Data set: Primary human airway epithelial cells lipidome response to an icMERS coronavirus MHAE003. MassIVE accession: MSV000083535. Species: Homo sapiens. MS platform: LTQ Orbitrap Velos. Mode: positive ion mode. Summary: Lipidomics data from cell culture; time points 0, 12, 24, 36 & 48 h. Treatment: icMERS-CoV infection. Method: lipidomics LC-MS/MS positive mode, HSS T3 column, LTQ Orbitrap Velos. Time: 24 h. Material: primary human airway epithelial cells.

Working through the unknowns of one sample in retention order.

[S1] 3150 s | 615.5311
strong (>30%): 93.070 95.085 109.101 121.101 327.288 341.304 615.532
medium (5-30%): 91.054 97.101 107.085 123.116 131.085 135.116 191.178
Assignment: Tentative composition C40H71O4+. Class: Glycerolipids.
Annotated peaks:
- m/z 91.054 C7H7+
- m/z 93.070 C7H9+
- m/z 95.085 C7H11+
- m/z 97.101 C7H13+
- m/z 107.085 C8H11+
- m/z 109.101 C8H13+
- m/z 121.101 C9H13+
- m/z 123.116 C9H15+
- m/z 131.085 C10H11+
- m/z 135.116 C10H15+
- m/z 191.178 C14H23+
- m/z 327.288 C20H39O3+
- m/z 341.304 C21H41O3+
- m/z 615.532 precursor

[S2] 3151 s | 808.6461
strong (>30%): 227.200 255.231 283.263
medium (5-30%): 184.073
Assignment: [M+NH4]+ of C44H86O11; probably CCCCCCCCCCCCCCCC(=O)OCCOCCOCCOCCOCCOCCOCCOCCOC(=O)CCCCCCCCCCC or a near isomer. Class: Glycerolipids.
Ranked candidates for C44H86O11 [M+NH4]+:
- CCCCCCCCCCCCCCCC(=O)OCCOCCOCCOCCOCCOCCOCCOCCOC(=O)CCCCCCCCCCC: 0.79
- none of these: 0.21
Annotated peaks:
- m/z 184.073 C9H12O4+•
- m/z 227.200 C14H27O2+
- m/z 255.231 C16H31O2+
- m/z 283.263 C18H35O2+

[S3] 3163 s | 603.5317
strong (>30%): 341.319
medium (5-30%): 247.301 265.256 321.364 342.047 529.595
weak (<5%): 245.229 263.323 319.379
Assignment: Tentative composition C39H71O4+.
Annotated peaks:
- m/z 341.319 C25H41+

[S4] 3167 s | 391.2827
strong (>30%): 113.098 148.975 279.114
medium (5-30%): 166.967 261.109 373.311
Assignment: Tentative composition C24H39O4+. This scan alone may not settle the call. Some main peaks are unassigned, so the spectrum may be mixed.

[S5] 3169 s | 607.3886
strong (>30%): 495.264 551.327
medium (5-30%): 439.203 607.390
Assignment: Tentative composition C38H56O4P+.
Ranked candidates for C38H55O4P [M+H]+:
- CC(C)(C)c1ccc(OP(=O)(Oc2ccc(C(C)(C)C)cc2C(C)(C)C)Oc2ccc(C(C)(C)C)cc2C(C)(C)C)cc1 (in silico): 0.14
- none of these: 0.86
Annotated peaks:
- m/z 439.203 C26H32O4P+ loss of C12H24
- m/z 495.264 C30H40O4P+ loss of C8H16
- m/z 551.327 C34H48O4P+ loss of C4H8
- m/z 607.390 precursor

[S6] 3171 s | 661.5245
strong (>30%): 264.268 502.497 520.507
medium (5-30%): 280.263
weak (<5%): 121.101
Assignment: Likely the lipid PE-Cer 34:1;O2 (C36H73N2O6P, [M+H]+).
Annotated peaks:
- m/z 121.101 C9H13+
- m/z 264.268 C18H34N+
- m/z 280.263 C18H34NO+
- m/z 502.497 C34H64NO+ loss of C2H10NO5P
- m/z 520.507 C34H66NO2+ loss of C2H8NO4P

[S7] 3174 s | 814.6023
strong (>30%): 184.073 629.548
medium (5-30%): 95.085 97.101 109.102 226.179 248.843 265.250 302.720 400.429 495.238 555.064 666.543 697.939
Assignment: Low-mass fragments fit 97.101 C7H13+, 95.085 C7H11+.

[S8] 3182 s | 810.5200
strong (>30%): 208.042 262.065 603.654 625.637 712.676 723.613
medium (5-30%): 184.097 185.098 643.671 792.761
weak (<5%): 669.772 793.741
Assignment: Tentative composition C42H78NNaO10P+. This ion alone may not settle the call. Some main peaks are unassigned, so the spectrum may be mixed.

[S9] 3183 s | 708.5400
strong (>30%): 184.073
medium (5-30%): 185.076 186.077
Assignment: Tentative composition C38H77NO8P+. The selected precursor is its M+2 isotope peak.

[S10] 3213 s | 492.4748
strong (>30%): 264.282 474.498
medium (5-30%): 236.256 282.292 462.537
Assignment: Composition C32H62NO2+; not identified further. This scan alone may not settle the call.

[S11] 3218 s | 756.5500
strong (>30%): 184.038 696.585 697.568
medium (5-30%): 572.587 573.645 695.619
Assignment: Tentative composition C42H79NO8P+. This scan alone may not settle the call.

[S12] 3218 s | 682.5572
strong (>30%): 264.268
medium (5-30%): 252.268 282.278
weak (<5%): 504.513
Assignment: Tentatively the lipid HexCer 34:1;O2 (C40H77NO8, [M+H-H2O]+).
Annotated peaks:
- m/z 252.268 C17H34N+
- m/z 264.268 C18H34N+
- m/z 282.278 C18H36NO+
- m/z 504.513 C34H66NO+ loss of C6H10O6

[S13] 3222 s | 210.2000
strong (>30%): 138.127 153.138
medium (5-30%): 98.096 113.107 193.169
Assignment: Unknown.

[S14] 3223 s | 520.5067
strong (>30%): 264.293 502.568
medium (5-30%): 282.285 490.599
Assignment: Composition C34H66NO2+; not identified further. This scan alone may not settle the call. Some main peaks are unassigned, so the spectrum may be mixed.

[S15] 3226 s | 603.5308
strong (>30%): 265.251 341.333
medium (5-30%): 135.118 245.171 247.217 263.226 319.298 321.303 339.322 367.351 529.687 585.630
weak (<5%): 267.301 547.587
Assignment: Tentative composition C39H71O4+. Some main peaks are unassigned, so the spectrum may be mixed.
